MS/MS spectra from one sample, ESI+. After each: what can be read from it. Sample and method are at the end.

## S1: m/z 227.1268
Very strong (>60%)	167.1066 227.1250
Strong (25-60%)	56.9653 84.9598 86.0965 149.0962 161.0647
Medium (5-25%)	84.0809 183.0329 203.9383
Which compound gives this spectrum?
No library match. No confident formula. Losses from the precursor: C2H4O2 to 167.1066. Fragments with one fitting formula: 149.0962 C10H13O+, 86.0965 C5H12N+, 84.0809 C5H10N+. Commonly read as 86.0965 (leucine or isoleucine immonium), 84.0809 (lysine or pipecolate immonium), though other structures fit. Elutes at 1.7 min.

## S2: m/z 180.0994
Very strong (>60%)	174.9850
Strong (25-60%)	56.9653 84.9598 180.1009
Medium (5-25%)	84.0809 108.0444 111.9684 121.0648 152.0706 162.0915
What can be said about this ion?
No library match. No confident formula. Fragments with one fitting formula: 84.0809 C5H10N+. Elutes at 1.7 min.

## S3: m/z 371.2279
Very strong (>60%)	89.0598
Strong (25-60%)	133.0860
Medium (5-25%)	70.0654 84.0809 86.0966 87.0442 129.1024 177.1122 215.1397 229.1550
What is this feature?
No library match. Tentative formulas, best first: C17H31N4O5+ 0.30. Fragments with one fitting formula: 89.0598 C4H9O2+, 87.0442 C4H7O2+, 86.0966 C5H12N+, 84.0809 C5H10N+, 70.0654 C4H8N+. Commonly read as 89.0598 (polyethylene glycol unit), 70.0654 (proline immonium), though other structures fit. Elutes at 1.7 min.

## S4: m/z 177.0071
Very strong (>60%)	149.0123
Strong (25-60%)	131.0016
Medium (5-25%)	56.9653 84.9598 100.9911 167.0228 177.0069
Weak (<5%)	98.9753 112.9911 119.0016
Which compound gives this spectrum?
Reads as calcium adduct ion (CaC4H9O5+). Confidence 0.97. Elutes at 1.7 min.

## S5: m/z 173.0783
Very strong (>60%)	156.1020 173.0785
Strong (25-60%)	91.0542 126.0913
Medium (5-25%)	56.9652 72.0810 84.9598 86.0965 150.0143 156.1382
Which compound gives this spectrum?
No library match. No confident formula. Elutes at 1.7 min.

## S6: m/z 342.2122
Very strong (>60%)	89.0597 [C4H9O2+] 103.0390 [C4H7O3+]
Strong (25-60%)	87.0441 [C4H7O2+] 133.0859 297.1538 [C12H25O8+]
Medium (5-25%)	131.0703 [C6H11O3+] 147.0652 [C6H11O4+] 175.0965 [C8H15O4+] 177.1122 [C8H17O4+] 251.1488 [C11H23O6+]
Best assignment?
Tentatively CCOC(=O)COCCOCCOCCOCCOCCO or a related isomer (C14H28O8, [M+NH4]+). Confidence 0.51. Elutes at 1.6 min.
Candidates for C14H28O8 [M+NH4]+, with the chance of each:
- CCOC(=O)COCCOCCOCCOCCOCCO, p=42%
- not listed, p=58%

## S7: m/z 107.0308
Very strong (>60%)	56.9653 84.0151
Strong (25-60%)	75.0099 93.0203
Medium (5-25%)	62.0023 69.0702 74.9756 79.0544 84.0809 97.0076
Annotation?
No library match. No confident formula. Elutes at 1.7 min.

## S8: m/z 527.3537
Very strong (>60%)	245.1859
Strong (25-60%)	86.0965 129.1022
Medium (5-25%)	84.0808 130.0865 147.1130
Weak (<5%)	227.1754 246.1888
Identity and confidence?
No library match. Tentative formulas, best first: C24H51N2O10+ 0.16. Fragments with one fitting formula: 130.0865 C6H12NO2+, 86.0965 C5H12N+, 84.0808 C5H10N+. Commonly read as 86.0965 (leucine or isoleucine immonium), 84.0808 (lysine or pipecolate immonium), though other structures fit. Elutes at 1.6 min.

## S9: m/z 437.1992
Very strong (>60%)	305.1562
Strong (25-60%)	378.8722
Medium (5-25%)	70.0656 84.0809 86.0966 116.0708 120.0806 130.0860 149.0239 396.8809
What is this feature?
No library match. No confident formula. Losses from the precursor: C5H8O4 to 305.1562. Fragments with one fitting formula: 120.0806 C8H10N+, 116.0708 C5H10NO2+, 86.0966 C5H12N+, 84.0809 C5H10N+, 70.0656 C4H8N+. Commonly read as 84.0809 (lysine or pipecolate immonium), though other structures fit. Elutes at 1.7 min.

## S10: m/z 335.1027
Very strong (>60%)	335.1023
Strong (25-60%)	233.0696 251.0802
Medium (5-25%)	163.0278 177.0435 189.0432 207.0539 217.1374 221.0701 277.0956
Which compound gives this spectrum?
Likely metal adduct ion. Confidence 0.61. Elutes at 1.5 min.

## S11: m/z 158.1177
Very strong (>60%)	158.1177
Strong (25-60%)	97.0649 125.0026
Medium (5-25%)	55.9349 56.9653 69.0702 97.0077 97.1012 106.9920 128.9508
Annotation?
Composition C8H16NO2+; not identified further. A better scan would help confirm this. Elutes at 1.7 min.

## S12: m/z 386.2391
Very strong (>60%)	89.0597 [C4H9O2+] 103.0389 [C4H7O3+] 110.0713 133.0858
Strong (25-60%)	87.0441 [C4H7O2+] 156.0769 340.2234 341.1801 [C14H29O9+]
Medium (5-25%)	70.0655 147.0652 [C6H11O4+]
What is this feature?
Ion C16H36NO9+, likely [M+NH4]+ of C16H32O9; structure open. A better scan would help confirm this. Confidence 0.81. Elutes at 1.7 min.

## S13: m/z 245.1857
Very strong (>60%)	86.0965 [C5H12N+]
Strong (25-60%)	84.0809 [C5H10N+] 129.1022 [C6H13N2O+]
Medium (5-25%)	71.0858 [C5H11+] 130.0863 [C6H12NO2+] 147.1129 [C6H15N2O2+] 245.1860 [C12H25N2O3+ (precursor)]
Weak (<5%)	99.0805 [C6H11O+] 132.1020 [C6H14NO2+] 182.1540 [C11H20NO+]
Which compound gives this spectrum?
Tentatively Leucylleucine, CC(C)CC(N)C(=O)NC(CC(C)C)C(=O)O or a related isomer (C12H24N2O3, [M+H]+). Confidence 0.68. Elutes at 1.7 min.
Candidates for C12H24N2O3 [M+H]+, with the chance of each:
- Leucylleucine, CC(C)CC(N)C(=O)NC(CC(C)C)C(=O)O, p=12%
- Isoleucylisoleucine, CCC(C)C(N)C(=O)NC(C(=O)O)C(C)CC, p=6%
- H-Leu-Ile-OH, CCC(C)C(NC(=O)C(N)CC(C)C)C(=O)O, p=6%
- H-Ile-Leu-OH, CCC(C)C(N)C(=O)NC(CC(C)C)C(=O)O, p=3%
- not listed, p=73%

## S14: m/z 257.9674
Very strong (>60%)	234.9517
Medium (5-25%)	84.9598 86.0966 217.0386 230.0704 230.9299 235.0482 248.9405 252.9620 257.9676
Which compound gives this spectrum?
Likely inorganic or metal-containing ion. Confidence 0.80. Elutes at 1.7 min.

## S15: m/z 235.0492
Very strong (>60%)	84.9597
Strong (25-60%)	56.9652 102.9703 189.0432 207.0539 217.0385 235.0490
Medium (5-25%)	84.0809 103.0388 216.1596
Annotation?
Reads as calcium adduct ion (CaC7H15O6+). Confidence 0.77. Elutes at 1.7 min.

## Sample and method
Source: Homo sapiens
Instrument: Q Exactive
Study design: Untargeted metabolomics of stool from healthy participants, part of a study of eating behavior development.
Extract: ethanol-water (9:1)
Material: stool
Clinical group: healthy
Method: C18 RP-UHPLC, Q Exactive, positive mode
Dataset: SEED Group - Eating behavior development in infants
